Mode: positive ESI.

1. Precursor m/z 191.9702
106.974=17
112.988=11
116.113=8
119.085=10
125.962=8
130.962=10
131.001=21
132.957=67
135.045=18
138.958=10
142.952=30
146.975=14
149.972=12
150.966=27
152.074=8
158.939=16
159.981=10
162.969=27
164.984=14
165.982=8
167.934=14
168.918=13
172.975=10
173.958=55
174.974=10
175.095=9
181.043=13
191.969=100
Mass differences fit H2O to 173.958. No confident formula. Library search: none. Retention time: 14.7 min.

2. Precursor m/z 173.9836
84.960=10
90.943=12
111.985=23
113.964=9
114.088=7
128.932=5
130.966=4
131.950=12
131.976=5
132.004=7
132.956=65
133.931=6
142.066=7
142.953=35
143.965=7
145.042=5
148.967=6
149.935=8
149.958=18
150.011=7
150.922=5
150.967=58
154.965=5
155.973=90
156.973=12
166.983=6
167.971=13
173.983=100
Likely inorganic or metal-containing ion. Retention time: 14.3 min.

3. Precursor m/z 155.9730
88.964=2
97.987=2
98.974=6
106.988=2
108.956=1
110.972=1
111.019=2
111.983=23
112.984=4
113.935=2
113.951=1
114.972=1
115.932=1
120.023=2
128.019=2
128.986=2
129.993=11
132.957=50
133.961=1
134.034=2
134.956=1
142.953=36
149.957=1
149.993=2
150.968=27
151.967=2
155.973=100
Likely inorganic or metal-containing ion. Retention time: 14.9 min.

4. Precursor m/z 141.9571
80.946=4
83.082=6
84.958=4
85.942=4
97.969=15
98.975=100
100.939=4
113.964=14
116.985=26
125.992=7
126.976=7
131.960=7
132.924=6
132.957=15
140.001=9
Likely inorganic or metal-containing ion. Retention time: 15.0 min.

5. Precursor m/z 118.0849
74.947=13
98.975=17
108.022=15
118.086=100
Best ion formula, uncertain: C5H12NO2+. A better scan would help confirm this. Retention time: 14.7 min.

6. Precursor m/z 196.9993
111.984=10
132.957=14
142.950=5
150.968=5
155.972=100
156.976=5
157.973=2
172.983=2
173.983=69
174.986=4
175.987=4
Likely inorganic or metal-containing ion. Retention time: 14.4 min.

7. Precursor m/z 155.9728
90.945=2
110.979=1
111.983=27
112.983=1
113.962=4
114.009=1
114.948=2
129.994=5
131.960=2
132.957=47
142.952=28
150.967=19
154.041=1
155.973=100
Likely inorganic or metal-containing ion. Retention time: 14.3 min.

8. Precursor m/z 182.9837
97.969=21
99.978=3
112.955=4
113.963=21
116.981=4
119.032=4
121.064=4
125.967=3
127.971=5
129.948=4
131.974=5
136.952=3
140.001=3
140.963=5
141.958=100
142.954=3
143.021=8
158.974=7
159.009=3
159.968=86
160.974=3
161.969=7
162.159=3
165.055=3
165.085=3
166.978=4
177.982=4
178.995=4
Likely inorganic or metal-containing ion. Retention time: 14.7 min.

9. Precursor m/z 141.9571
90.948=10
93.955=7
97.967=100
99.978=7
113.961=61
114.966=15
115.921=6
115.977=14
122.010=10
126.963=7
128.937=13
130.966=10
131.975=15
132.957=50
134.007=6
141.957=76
Likely inorganic or metal-containing ion. Retention time: 14.4 min.

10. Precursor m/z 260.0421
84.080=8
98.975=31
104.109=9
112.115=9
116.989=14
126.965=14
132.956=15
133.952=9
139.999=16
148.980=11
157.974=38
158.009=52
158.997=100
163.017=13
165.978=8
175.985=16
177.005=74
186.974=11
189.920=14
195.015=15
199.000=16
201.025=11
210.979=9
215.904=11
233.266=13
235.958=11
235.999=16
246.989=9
Probably not a sample metabolite as such: calcium adduct ion, CaC8H14NO6+. A better scan would help confirm this. Retention time: 14.5 min.

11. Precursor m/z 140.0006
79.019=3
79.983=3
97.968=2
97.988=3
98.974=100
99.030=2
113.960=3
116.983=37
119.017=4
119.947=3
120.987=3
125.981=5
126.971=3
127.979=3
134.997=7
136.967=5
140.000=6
Likely inorganic or metal-containing ion. Retention time: 14.7 min.

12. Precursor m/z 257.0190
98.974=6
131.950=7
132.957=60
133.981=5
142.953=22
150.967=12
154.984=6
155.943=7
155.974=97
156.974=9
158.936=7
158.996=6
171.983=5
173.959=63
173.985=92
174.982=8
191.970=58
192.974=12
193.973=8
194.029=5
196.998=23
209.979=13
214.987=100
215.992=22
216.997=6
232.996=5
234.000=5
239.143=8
Likely inorganic or metal-containing ion. Retention time: 14.5 min.

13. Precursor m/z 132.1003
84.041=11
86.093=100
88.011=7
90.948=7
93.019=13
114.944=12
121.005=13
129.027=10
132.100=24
Best ion formula, uncertain: C6H14NO2+. A better scan would help confirm this. Retention time: 14.9 min.

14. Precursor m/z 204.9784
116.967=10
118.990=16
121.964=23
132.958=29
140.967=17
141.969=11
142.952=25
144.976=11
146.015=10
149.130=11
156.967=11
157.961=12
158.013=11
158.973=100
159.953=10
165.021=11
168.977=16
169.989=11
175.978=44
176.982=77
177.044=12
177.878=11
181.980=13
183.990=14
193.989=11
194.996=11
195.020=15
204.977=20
Best ion formula, uncertain: C6H5O6S+. A better scan would help confirm this. Retention time: 14.3 min.

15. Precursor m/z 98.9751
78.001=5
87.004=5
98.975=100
Best ion formula, uncertain: H3O4S+. Possibly formed in the source. Retention time: 15.0 min.

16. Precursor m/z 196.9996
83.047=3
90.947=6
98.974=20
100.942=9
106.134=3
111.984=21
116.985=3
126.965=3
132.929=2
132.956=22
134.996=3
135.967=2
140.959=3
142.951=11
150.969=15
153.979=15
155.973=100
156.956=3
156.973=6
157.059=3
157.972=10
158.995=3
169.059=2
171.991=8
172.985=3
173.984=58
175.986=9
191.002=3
Likely inorganic or metal-containing ion. Retention time: 15.0 min.

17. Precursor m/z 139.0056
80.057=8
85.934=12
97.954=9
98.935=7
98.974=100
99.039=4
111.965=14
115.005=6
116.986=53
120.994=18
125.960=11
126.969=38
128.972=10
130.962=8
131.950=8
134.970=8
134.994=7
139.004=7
Best ion formula, uncertain: C3H7O4S+. A better scan would help confirm this. Retention time: 14.4 min.

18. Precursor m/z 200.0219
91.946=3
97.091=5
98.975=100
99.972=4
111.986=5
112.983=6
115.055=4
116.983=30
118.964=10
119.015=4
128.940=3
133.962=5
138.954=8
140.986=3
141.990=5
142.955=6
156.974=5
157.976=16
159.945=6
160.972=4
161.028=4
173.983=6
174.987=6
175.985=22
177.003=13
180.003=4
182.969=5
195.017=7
Likely inorganic or metal-containing ion. A better scan would help confirm this. Retention time: 15.0 min.

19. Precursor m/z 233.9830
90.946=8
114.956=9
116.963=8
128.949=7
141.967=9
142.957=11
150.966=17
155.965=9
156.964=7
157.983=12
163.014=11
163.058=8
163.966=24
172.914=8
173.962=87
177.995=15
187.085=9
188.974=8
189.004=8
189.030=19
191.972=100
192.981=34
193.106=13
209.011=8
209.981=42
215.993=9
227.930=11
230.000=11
Best ion formula, uncertain: C7H6Cl2N3O2+. Retention time: 14.7 min.
Peaks: m/z 114.956 C4ClO2+ | m/z 128.949 C2H3Cl2O2+ | m/z 163.966 C5H4Cl2NO+ (loss of C2H2N2O) | m/z 173.962 C5H2Cl2N3+ (loss of C2H4O2) | m/z 191.972 C5H4Cl2N3O+ (loss of C2H2O)
Ranked candidates for C7H5Cl2N3O2 [M+H]+: (4,5-dichloro-2-cyanoimidazol-1-yl)methyl acetate, CC(=O)OCn1c(C#N)nc(Cl)c1Cl, p=0.11 | none of these, p=0.89

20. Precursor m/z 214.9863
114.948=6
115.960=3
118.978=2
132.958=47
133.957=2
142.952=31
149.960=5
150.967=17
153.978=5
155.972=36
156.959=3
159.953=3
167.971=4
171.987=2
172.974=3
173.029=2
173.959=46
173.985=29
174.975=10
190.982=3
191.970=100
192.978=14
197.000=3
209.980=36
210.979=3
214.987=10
Likely inorganic or metal-containing ion. Retention time: 14.8 min.

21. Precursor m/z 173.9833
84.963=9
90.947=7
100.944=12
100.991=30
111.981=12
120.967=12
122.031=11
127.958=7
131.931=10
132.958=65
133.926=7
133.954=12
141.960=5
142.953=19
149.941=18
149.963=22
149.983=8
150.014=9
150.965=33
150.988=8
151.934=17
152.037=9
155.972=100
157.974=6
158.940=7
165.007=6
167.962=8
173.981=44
Likely inorganic or metal-containing ion. A better scan would help confirm this. Retention time: 14.9 min.

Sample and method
Organism or sample type: Mus musculus
Mass spectrometer: maXis
This injection: health: autism spectrum disorder model
Dataset: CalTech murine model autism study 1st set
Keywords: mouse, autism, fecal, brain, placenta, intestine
